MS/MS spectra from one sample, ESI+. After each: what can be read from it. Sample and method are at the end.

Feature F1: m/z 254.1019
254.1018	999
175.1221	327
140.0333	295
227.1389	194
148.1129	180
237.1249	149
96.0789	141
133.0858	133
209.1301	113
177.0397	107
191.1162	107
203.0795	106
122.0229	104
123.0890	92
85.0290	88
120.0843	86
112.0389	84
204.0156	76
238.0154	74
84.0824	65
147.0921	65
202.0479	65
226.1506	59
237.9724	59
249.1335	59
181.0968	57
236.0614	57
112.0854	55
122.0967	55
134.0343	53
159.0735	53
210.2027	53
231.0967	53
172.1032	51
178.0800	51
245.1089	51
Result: Low-mass fragments fit 140.0333 C6H6NO3+, 133.0858 C6H13O3+, 112.0389 C5H6NO2+. Often a marker: 133.0858 (polyethylene glycol unit); isomers are possible. RT = 44 s

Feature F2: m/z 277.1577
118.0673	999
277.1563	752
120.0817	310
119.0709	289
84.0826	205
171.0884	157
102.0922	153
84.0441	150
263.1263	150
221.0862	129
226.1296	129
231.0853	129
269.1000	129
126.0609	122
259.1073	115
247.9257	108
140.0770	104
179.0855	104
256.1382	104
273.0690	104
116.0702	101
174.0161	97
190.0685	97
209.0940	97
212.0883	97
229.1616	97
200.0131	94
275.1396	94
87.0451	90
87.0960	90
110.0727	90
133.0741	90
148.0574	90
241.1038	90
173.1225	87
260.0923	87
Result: Low-mass fragments fit 116.0702 C5H10NO2+, 84.0441 C4H6NO+. RT = 131 s

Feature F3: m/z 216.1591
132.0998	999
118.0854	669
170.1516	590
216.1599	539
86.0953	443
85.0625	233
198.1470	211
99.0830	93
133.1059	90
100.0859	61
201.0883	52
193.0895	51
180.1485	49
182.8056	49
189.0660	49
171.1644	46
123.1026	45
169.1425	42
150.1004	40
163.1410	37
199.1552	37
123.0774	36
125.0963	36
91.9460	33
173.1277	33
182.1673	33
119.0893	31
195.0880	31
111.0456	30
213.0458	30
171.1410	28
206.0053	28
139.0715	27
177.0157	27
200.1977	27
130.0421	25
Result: Composition C11H22NO3+; not identified further. This scan alone may not settle the call. RT = 180 s

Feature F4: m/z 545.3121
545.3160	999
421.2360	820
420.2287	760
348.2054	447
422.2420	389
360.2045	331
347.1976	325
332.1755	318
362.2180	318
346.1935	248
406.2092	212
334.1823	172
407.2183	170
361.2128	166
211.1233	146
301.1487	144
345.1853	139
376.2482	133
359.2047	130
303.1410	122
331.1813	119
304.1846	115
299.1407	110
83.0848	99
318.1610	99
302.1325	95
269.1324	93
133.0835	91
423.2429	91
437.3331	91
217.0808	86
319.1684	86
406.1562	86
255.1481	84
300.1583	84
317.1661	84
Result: Low-mass fragments fit 83.0848 C6H11+. RT = 204 s

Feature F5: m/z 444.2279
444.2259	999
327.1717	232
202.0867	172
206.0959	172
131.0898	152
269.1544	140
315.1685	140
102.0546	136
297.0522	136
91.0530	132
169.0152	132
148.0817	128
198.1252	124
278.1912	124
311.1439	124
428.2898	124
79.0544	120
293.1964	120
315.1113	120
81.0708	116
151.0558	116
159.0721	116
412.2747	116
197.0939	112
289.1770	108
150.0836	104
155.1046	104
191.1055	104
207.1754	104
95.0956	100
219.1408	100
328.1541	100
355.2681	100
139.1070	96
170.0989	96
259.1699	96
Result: Ion formula probably C25H31N3NaO3+. Another ion of the same compound would help confirm this. RT = 206 s

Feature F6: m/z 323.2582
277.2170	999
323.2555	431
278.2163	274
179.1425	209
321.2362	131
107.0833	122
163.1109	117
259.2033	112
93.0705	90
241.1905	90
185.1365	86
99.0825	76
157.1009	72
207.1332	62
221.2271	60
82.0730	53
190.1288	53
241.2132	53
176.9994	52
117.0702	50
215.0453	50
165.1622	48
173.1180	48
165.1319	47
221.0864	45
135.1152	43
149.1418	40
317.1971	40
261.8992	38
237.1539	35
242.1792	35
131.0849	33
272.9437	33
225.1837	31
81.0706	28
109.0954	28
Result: Composition C20H35O3+; not identified further. RT = 386 s

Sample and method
Organism or sample type: Homo sapiens
MS platform: maXis
Sample metadata: clinical group: healthy; material: feces; method: reverse phase C18, ESI positive, maXis II; extract: methanol-water (1:1)
Project: twin study
Tags: fecal, NAFLD, twins
Accession: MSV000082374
